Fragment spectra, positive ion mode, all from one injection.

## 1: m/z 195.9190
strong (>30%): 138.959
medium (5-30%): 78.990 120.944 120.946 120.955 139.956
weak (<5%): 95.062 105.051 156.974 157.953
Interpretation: Reads as inorganic or metal-containing ion. Observed at 15 s.

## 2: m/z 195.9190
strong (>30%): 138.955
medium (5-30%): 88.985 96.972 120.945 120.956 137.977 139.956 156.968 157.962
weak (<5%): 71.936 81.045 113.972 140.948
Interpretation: Reads as inorganic or metal-containing ion. Observed at 15 s.

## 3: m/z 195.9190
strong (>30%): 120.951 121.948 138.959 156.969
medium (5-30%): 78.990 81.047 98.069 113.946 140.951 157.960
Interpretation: Reads as inorganic or metal-containing ion. Observed at 28 s.

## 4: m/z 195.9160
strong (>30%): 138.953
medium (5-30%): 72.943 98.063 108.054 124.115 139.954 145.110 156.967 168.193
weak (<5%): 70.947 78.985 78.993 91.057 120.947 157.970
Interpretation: Reads as inorganic or metal-containing ion. Observed at 28 s.

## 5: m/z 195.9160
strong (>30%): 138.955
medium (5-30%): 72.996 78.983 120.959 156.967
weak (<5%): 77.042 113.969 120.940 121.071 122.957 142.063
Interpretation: Reads as inorganic or metal-containing ion. Observed at 32 s.

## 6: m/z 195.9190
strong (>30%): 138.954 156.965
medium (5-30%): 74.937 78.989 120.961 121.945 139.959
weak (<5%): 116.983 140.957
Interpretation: Reads as inorganic or metal-containing ion. Observed at 33 s.

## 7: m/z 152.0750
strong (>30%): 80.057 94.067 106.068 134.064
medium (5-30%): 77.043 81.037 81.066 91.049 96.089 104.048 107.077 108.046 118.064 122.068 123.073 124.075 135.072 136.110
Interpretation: Losses from the precursor: H2O to 134.064, CH2O2 to 106.068, C2H5NO2 to 77.043. No formula scored well. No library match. Observed at 36 s.

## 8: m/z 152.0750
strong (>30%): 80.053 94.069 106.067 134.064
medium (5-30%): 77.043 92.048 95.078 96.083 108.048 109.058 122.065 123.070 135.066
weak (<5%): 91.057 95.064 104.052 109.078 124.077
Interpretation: Losses from the precursor: H2O to 134.064, C2H5NO2 to 77.043. No formula scored well. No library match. Observed at 38 s.

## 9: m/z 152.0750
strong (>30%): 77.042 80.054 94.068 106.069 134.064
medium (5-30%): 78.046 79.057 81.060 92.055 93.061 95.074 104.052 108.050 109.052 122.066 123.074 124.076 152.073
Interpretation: Losses from the precursor: H2O to 134.064, CH2O2 to 106.069, C2H5NO2 to 77.042. No formula scored well. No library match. Observed at 38 s.

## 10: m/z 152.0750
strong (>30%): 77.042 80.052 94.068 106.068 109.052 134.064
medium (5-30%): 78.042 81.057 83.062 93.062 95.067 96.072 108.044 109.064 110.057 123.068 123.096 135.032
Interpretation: Losses from the precursor: H2O to 134.064, CH2O2 to 106.068, C2H5NO2 to 77.042. No formula scored well. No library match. Observed at 39 s.

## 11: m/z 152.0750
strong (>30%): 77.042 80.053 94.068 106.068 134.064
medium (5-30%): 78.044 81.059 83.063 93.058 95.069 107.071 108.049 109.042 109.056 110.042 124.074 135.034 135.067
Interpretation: Losses from the precursor: H2O to 134.064, CH2O2 to 106.068, C2H5NO2 to 77.042. No formula scored well. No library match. Observed at 40 s.

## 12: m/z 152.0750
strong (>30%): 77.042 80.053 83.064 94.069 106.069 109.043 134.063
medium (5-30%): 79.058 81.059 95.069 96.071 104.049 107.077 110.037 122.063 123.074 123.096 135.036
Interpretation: Losses from the precursor: H2O to 134.063, CH2O to 122.063, CH2O2 to 106.069, C2H5NO2 to 77.042. No formula scored well. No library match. Observed at 41 s.

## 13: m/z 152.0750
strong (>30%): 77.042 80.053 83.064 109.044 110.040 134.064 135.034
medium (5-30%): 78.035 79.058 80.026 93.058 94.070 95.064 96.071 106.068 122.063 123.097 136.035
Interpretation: Losses from the precursor: H2O to 134.064, CH2O2 to 106.068, C2H5NO2 to 77.042. No formula scored well. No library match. Observed at 42 s.

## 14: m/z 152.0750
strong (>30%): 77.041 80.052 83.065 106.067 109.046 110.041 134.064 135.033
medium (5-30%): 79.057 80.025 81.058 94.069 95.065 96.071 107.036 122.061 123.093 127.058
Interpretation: Losses from the precursor: H2O to 134.064, C2H5NO2 to 77.041. No formula scored well. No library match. Observed at 43 s.

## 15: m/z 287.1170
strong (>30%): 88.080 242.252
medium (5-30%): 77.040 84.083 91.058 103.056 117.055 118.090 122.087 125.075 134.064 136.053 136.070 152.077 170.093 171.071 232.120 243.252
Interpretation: Small ions: 170.093 C7H12N3O2+, 117.055 C5H9O3+. No formula scored well. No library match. Observed at 48 s.

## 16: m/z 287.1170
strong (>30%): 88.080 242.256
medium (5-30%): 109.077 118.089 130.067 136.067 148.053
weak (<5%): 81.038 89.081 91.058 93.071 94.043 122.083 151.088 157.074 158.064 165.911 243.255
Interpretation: Small ions: 130.067 C9H8N+, 109.077 C6H9N2+. No formula scored well. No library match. Observed at 51 s.

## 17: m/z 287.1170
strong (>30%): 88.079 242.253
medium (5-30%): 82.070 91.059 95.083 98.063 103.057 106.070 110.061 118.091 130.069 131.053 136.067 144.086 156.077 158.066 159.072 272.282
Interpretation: Small ions: 156.077 C6H10N3O2+, 110.061 C6H8NO+. No formula scored well. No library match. Observed at 54 s.

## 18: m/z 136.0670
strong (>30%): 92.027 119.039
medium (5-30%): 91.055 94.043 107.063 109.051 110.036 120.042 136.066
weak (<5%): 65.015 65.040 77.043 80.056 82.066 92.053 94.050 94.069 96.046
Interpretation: No formula scored well. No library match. Observed at 57 s.

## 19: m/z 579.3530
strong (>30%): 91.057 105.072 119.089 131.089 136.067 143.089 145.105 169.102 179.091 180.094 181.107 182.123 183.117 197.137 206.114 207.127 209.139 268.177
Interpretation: Small ions: 169.102 C13H13+. No formula scored well. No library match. Observed at 65 s.

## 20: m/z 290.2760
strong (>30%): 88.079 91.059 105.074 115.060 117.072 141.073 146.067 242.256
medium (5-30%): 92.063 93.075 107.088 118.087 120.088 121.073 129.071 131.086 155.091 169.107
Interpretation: No formula scored well. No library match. Observed at 69 s.

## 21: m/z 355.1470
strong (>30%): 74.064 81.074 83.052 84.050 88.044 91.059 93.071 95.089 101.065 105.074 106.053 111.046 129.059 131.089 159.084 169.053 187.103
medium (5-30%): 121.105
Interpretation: Small ions: 93.071 C7H9+. No formula scored well. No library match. Observed at 69 s.

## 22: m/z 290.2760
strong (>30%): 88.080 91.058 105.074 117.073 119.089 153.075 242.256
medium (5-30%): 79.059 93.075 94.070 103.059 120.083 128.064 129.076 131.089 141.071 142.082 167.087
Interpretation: No formula scored well. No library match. Observed at 69 s.

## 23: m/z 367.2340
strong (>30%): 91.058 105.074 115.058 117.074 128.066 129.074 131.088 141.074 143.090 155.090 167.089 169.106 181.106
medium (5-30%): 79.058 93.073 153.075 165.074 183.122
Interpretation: Formula candidates: C21H35O3S+, score 0.09. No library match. Observed at 70 s.

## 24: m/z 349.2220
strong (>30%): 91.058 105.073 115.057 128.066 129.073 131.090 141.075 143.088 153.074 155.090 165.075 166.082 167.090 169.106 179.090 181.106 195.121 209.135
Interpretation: Formula candidates: C21H33O2S+, score 0.22. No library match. Observed at 70 s.

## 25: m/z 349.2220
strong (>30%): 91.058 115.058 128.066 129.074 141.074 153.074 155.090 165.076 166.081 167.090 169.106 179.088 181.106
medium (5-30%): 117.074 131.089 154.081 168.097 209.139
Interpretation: Formula candidates: C21H33O2S+, score 0.21. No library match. Observed at 70 s.

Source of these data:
Source: Bacillus velezensis and Gaeumannomyces graminis
Acquired on: Xevo G2 Q-Tof
Preparation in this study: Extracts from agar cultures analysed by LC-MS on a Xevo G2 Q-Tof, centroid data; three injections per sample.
This injection: setting: interaction zone; treatment: co-culture with G. graminis
Dataset: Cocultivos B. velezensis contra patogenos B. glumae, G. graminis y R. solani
Tags: coculture
